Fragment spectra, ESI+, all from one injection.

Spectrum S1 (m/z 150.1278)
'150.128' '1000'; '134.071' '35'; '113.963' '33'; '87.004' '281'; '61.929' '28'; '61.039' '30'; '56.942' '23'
The ion is C10H16N+. Observed at 8.4 min.

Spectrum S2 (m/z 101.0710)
'101.071' '34' [C4H9N2O+ (precursor)]; '60.045' '1000' [C2H6NO+ loss of C2H3N]; '59.061' '756' [C2H7N2+ loss of C2H2O]; '55.055' '41'
Ion formula probably C4H9N2O+. (p = 0.69). Observed at 8.4 min.

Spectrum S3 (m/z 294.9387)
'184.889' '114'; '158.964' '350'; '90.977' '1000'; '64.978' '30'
Likely inorganic or metal-containing ion. (p = 0.80). Observed at 8.4 min.

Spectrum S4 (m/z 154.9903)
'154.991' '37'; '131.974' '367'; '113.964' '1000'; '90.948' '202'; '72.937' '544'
Likely inorganic or metal-containing ion. (p = 0.80). Observed at 8.4 min.

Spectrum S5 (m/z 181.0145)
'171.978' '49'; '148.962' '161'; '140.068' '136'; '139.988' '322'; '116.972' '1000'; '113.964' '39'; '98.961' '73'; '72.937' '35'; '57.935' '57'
Likely inorganic or metal-containing ion. (p = 0.80). Observed at 8.4 min.

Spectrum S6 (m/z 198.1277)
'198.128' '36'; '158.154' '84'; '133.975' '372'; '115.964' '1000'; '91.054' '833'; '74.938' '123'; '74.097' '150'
The ion is C14H16N+. Some main peaks are unassigned, so the spectrum may be mixed. Observed at 8.5 min.

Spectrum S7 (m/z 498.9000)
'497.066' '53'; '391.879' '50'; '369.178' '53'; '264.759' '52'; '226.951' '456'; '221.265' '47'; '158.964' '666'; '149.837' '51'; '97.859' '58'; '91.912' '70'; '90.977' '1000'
Probably not a sample metabolite as such: salt cluster ion, C7H3O10F6Na6+. (p = 0.96). Observed at 8.6 min.

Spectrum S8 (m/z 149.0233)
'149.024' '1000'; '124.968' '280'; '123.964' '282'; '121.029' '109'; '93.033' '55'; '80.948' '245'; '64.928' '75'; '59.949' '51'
The ion is C8H5O3+. Observed at 8.6 min.

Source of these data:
MS platform: Q Exactive
This injection: run type: blank
Data set: ONR Primary - Rat - fecal
Tags: ONR, Stool, metabolomics, sleep, GNPS
